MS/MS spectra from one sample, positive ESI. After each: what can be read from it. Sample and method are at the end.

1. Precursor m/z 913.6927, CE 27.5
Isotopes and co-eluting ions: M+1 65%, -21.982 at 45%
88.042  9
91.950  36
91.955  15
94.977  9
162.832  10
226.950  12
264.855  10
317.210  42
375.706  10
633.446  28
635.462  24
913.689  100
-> Ion formula probably C57H94NaO7+. Elutes at 16.4 min.

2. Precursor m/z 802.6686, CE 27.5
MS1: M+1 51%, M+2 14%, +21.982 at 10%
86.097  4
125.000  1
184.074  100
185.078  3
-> Probably PC O-38:1, C46H92NO7P, as [M+H]+. A better scan would help confirm this. (p = 0.83). Elutes at 16.5 min.
Fragment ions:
  184.074 C5H15NO4P+

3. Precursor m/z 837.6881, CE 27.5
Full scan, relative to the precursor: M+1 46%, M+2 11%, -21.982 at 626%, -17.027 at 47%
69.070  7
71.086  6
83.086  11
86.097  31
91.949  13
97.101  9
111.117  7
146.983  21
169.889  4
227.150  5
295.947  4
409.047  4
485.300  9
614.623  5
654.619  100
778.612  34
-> Probably SM 42:1;O2, C47H95N2O6P, as [M+Na]+. (p = 0.81). Elutes at 16.5 min.
Fragment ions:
  778.612 C44H86NNaO6P+ (C3H9N lost)
  485.300 C24H47NaO6P+
  146.983 C2H5NaO4P+
  111.117 C8H15+
  97.101 C7H13+
  86.097 C5H12N+
  83.086 C6H11+
  71.086 C5H11+
  69.070 C5H9+

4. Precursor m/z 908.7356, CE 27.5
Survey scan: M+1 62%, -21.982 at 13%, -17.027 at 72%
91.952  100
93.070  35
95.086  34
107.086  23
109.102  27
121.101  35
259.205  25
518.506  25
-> Ion formula probably C57H98NO7+. (p = 0.59). Elutes at 16.5 min.
Chance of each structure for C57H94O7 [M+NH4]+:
  0.16 CCC=CCC=CCC=CCC=CCCCCCCCCCCC(=O)OCC1OC(OC2CCC3(C)C(=CCC4C3CCC3(C)C(C(C)CCCC(C)C)CCC43)C2)C(O)C(O)C1O
  0.06 CCC=CCC=CCC=CCC=CCCCCCCCCC(=O)OCC1OC(OC2CCC3(C)C(=CCC4C3CCC3(C)C(C(C)CCC(CC)C(C)C)CCC43)C2)C(O)C(O)C1O
  0.78 none of these
Fragment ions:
  259.205 C18H27O+
  121.101 C9H13+
  109.102 C8H13+
  107.086 C8H11+
  95.086 C7H11+
  93.070 C7H9+

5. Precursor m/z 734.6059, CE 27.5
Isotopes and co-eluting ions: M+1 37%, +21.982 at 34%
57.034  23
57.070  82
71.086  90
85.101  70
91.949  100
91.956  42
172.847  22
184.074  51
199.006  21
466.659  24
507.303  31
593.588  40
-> Ion formula probably C41H85NO7P+. Class: Glycerophospholipids. (p = 0.83). Elutes at 16.5 min.
Fragment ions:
  593.588 C39H77O3+ (C2H8NO4P lost)
  184.074 C5H15NO4P+
  85.101 C6H13+
  71.086 C5H11+
  57.070 C4H9+
  57.034 C3H5O+

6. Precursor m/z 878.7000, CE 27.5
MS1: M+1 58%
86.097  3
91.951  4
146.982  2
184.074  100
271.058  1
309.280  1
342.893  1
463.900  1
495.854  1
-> Ion C52H97NO7P+, likely [M+H]+ of C52H96NO7P; structure open. (p = 0.84). Elutes at 16.5 min.
Fragment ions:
  184.074 C5H15NO4P+

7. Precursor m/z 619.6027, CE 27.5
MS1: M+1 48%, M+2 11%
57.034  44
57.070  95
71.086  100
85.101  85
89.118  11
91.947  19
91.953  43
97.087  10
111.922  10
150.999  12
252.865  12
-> Candidate ion formulas, none certain: C41H79O3+ (score 0.72, explains 57%). If right, neutral C41H78O3, [M+H]+. Under C41H79O3+: peaks explained: 85.101 C6H13+, 71.086 C5H11+, 57.070 C4H9+, 57.034 C3H5O+. Elutes at 16.5 min.

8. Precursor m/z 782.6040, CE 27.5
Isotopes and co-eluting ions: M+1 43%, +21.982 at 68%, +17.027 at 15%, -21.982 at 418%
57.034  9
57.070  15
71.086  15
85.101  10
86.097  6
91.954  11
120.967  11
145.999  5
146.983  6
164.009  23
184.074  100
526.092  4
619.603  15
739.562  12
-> Ion formula probably C43H86NNaO7P+. (p = 0.50). Elutes at 16.5 min.
Fragment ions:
  739.562 C41H81NaO7P+ (C2H5N lost)
  164.009 C2H8NNaO4P+
  146.983 C2H5NaO4P+
  145.999 C2H6NNaO3P+
  86.097 C5H12N+
  85.101 C6H13+
  71.086 C5H11+
  57.070 C4H9+
  57.034 C3H5O+

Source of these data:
Sample origin: Mus musculus
Acquired on: Thermo Q Exactive Orbitrap
Material: blood plasma
Treatment: vehicle
Medium: control diet
Sample: diet: ctrl; chromatography: Reversed phase; Thermo Acclaim C30 (150 x 2.1mm,3um)
Dataset: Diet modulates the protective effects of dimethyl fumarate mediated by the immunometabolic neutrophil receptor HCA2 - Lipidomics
